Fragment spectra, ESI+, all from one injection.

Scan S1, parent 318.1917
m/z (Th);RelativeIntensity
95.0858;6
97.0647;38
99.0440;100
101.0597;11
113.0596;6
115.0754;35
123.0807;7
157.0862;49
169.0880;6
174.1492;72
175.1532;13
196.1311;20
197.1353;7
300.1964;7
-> Ion formula probably C15H28NO6+. Observed at 3.4 min.
Assigned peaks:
174.1492 = C9H20NO2+
157.0862 = C8H13O3+
123.0807 = C8H11O+
115.0754 = C6H11O2+
113.0596 = C6H9O2+
101.0597 = C5H9O2+
99.0440 = C5H7O2+
97.0647 = C6H9O+
95.0858 = C7H11+

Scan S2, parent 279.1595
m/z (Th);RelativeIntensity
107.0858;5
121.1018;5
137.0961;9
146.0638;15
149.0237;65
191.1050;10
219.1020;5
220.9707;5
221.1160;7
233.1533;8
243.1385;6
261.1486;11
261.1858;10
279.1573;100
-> Ion C16H23O4+, likely [M+H]+ of C16H22O4; structure open. Likely class: Benzene and substituted derivatives. Observed at 3.3 min.
Assigned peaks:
279.1573 = C16H23O4+ precursor
261.1486 = C16H21O3+
243.1385 = C16H19O2+
233.1533 = C15H21O2+
219.1020 = C13H15O3+
149.0237 = C8H5O3+
137.0961 = C9H13O+
121.1018 = C9H13+
107.0858 = C8H11+

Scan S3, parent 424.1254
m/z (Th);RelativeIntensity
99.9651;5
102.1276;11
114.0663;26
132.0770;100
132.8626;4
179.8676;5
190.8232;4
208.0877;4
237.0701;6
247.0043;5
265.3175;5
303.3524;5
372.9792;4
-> Small ions: 114.0663 C4H8N3O+, 102.1276 C6H16N+. Candidate ion formulas, none certain: C20H18N5O6+, score 0.19. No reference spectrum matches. Observed at 2.4 min.

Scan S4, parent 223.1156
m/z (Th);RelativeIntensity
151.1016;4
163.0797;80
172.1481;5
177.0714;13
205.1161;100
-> The ion is C13H19OS+. This scan alone may not settle the call. Some main peaks are unassigned, so the spectrum may be mixed. Observed at 3.8 min.

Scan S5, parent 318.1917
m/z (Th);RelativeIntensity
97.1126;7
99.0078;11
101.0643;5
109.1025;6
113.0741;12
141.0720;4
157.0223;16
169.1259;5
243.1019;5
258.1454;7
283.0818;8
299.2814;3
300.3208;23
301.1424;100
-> The ion is C15H28NO6+. This scan alone may not settle the call. Some main peaks are unassigned, so the spectrum may be mixed. Observed at 3.4 min.

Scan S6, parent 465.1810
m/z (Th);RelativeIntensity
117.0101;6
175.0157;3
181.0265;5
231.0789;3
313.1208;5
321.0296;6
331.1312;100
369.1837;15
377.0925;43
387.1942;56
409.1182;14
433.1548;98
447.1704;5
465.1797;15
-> Losses from the precursor: CH4O to 433.1548, C4H8 to 409.1182. Candidate ion formulas, none certain: C20H35O8P2+, score 0.59. The first would be C20H34O8P2 as [M+H]+. Assuming C20H35O8P2+: fragments: 447.1704 C20H33O7P2+, 433.1548 C19H31O7P2+, 409.1182 C16H27O8P2+, 377.0925 C15H23O7P2+, 369.1837 C19H30O5P+, 321.0296 C11H15O7P2+, 313.1208 C15H22O5P+, 181.0265 C5H10O5P+. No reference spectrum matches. Observed at 3.7 min.

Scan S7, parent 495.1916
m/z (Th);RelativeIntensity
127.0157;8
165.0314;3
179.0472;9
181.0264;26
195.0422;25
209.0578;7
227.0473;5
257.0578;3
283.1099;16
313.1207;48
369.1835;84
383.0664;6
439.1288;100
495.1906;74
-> Losses from the precursor: C4H8 to 439.1288. Candidate ion formulas, none certain: C21H37O9P2+, score 0.78. The first would be C21H36O9P2 as [M+H]+. Assuming C21H37O9P2+: peaks explained: 439.1288 C17H29O9P2+, 383.0664 C13H21O9P2+, 369.1835 C19H30O5P+, 313.1207 C15H22O5P+, 283.1099 C14H20O4P+, 227.0473 C10H12O4P+, 209.0578 C7H14O5P+, 195.0422 C6H12O5P+, 181.0264 C5H10O5P+, 179.0472 C6H12O4P+, 127.0157 C2H8O4P+. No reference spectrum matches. Observed at 3.9 min.

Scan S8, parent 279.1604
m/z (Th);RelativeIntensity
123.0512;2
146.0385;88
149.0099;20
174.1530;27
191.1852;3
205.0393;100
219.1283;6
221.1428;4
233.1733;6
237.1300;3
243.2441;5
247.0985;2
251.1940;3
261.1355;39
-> Ion formula probably C16H23O4+. This scan alone may not settle the call. Some main peaks are unassigned, so the spectrum may be mixed. Observed at 3.2 min.

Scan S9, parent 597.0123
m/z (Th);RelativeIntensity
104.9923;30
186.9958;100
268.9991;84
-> Probably not a sample metabolite as such: salt cluster ion, C14H21O14Na8+. Observed at 2.8 min.

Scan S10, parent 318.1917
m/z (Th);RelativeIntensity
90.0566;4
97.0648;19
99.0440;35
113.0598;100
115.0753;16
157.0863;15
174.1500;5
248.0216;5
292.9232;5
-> Ion formula probably C15H28NO6+. This scan alone may not settle the call. Observed at 3.7 min.
Assigned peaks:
174.1500 = C9H20NO2+
157.0863 = C8H13O3+
115.0753 = C6H11O2+
113.0598 = C6H9O2+
99.0440 = C5H7O2+
97.0648 = C6H9O+

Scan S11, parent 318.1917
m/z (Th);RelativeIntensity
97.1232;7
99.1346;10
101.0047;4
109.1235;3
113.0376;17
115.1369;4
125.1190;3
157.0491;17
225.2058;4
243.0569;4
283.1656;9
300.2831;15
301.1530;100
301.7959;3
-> The ion is C15H28NO6+. This scan alone may not settle the call. Observed at 3.5 min.

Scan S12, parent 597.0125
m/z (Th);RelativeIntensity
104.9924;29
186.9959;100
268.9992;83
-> Probably not a sample metabolite as such: salt cluster ion, C14H21O14Na8+. Observed at 2.6 min.

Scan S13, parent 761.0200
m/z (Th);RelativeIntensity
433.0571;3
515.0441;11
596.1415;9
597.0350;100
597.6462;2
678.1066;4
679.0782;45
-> Probably not a sample metabolite as such: salt cluster ion, C18H27O18Na10+. This scan alone may not settle the call. Observed at 2.7 min.

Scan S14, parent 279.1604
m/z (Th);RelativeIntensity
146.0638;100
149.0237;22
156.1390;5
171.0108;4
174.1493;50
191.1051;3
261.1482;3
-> The ion is C16H23O4+. This scan alone may not settle the call. Some main peaks are unassigned, so the spectrum may be mixed. Observed at 3.2 min.

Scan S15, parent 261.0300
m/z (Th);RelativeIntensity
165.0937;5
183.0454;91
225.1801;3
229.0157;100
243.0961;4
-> Reads as metal adduct ion. This scan alone may not settle the call. Observed at 2.5 min.

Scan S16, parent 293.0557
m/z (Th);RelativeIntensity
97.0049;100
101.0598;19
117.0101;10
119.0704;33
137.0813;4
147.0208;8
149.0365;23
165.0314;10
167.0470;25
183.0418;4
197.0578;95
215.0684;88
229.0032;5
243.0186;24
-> Small ions: 119.0704 C5H11O3+, 101.0598 C5H9O2+. Candidate ion formulas, none certain: C7H19O8P2+, score 0.24; C12H15NaO5P+, score 0.09. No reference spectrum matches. Observed at 2.4 min.

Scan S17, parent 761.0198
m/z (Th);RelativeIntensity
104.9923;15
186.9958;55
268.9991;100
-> Probably not a sample metabolite as such: salt cluster ion, C18H27O18Na10+. Observed at 2.8 min.

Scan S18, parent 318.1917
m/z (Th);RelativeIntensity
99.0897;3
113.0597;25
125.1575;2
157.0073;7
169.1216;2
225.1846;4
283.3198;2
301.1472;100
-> The ion is C15H28NO6+. This scan alone may not settle the call. Some main peaks are unassigned, so the spectrum may be mixed. Observed at 3.7 min.

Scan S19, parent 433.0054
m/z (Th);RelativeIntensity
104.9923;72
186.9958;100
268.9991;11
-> Probably not a sample metabolite as such: salt cluster ion, C10H15O10Na6+. Observed at 2.8 min.

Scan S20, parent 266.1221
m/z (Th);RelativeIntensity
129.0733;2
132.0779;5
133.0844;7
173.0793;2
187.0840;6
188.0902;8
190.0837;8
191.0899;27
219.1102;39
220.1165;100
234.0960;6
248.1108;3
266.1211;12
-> Losses from the precursor: CH2O2 to 220.1165, C2H5NO2 to 191.0899. No formula scored well. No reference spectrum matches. Observed at 2.3 min.

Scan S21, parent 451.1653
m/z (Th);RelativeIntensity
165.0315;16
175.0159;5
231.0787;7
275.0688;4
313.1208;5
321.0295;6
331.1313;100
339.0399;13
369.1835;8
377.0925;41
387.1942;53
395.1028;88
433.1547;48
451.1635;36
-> Losses from the precursor: H2O to 433.1547, C4H8 to 395.1028. Candidate ion formulas, none certain: C19H33O8P2+, score 0.58; C24H29NaO5P+, score 0.09. The first would be C19H32O8P2 as [M+H]+. Assuming C19H33O8P2+: assigned ions: 433.1547 C19H31O7P2+, 395.1028 C15H25O8P2+, 377.0925 C15H23O7P2+, 369.1835 C19H30O5P+, 339.0399 C11H17O8P2+, 321.0295 C11H15O7P2+, 313.1208 C15H22O5P+, 231.0787 C10H16O4P+, 175.0159 C6H8O4P+, 165.0315 C5H10O4P+. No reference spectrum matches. Observed at 3.6 min.

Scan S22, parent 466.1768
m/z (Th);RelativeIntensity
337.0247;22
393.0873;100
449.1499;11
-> Losses from the precursor: NH3 to 449.1499. Candidate ion formulas, none certain: C28H24N3O4+, score 0.77. The first would be C28H23N3O4 as [M+H]+. Assuming C28H24N3O4+: main product ions: 449.1499 C28H21N2O4+, 393.0873 C24H13N2O4+. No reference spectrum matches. Observed at 3.1 min.

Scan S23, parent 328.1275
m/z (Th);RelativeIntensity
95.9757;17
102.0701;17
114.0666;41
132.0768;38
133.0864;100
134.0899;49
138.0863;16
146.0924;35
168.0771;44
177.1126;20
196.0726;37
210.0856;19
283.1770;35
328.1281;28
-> Small ions: 146.0924 C5H12N3O2+, 133.0864 C6H13O3+. Commonly read as 133.0864 (polyethylene glycol unit), though other structures fit. No formula scored well. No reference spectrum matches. Observed at 2.4 min.

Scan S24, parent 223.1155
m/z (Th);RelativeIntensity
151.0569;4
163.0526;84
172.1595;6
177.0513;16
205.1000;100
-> The ion is C13H19OS+. This scan alone may not settle the call. Some main peaks are unassigned, so the spectrum may be mixed. Observed at 3.9 min.

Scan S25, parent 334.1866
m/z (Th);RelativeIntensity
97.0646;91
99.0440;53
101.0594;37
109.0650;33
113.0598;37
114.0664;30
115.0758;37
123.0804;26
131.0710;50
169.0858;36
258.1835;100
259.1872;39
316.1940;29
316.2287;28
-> Ion C15H28NO7+, likely [M+NH4]+ of C15H24O7; structure open. This scan alone may not settle the call. Observed at 3.5 min.
Assigned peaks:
169.0858 = C9H13O3+
131.0710 = C6H11O3+
123.0804 = C8H11O+
115.0758 = C6H11O2+
113.0598 = C6H9O2+
109.0650 = C7H9O+
101.0594 = C5H9O2+
99.0440 = C5H7O2+
97.0646 = C6H9O+

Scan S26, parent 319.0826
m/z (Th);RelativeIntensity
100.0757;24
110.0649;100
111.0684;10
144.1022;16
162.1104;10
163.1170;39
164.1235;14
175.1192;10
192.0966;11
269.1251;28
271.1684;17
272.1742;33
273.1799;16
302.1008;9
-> Small ions: 144.1022 C7H14NO2+. No formula scored well. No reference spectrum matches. Observed at 2.3 min.

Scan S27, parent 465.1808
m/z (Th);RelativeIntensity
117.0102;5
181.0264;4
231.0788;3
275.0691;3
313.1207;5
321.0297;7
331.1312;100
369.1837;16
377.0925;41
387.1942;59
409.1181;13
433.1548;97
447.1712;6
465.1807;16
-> Losses from the precursor: CH4O to 433.1548, C4H8 to 409.1181. Candidate ion formulas, none certain: C20H35O8P2+, score 0.60. The first would be C20H34O8P2 as [M+H]+. Assuming C20H35O8P2+: peaks explained: 447.1712 C20H33O7P2+, 433.1548 C19H31O7P2+, 409.1181 C16H27O8P2+, 377.0925 C15H23O7P2+, 369.1837 C19H30O5P+, 321.0297 C11H15O7P2+, 313.1207 C15H22O5P+, 181.0264 C5H10O5P+. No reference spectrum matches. Observed at 3.8 min.

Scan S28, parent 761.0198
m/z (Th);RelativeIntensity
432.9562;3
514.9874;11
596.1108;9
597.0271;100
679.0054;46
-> Probably not a sample metabolite as such: salt cluster ion, C18H27O18Na10+. This scan alone may not settle the call. Observed at 2.8 min.

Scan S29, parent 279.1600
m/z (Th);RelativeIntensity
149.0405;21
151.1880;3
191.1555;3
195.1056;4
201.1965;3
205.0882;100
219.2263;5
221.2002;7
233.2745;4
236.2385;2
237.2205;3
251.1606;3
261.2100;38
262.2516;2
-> Ion formula probably C16H23O4+. This scan alone may not settle the call. Some main peaks are unassigned, so the spectrum may be mixed. Observed at 3.5 min.

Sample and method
Sample origin: Homo sapiens
Instrument: LTQ Velos ETD
Run details: method: LC-MS/MS lipidomics, positive mode; material: cerebrospinal fluid; clinical group: reference population, no known metabolic disease
Project: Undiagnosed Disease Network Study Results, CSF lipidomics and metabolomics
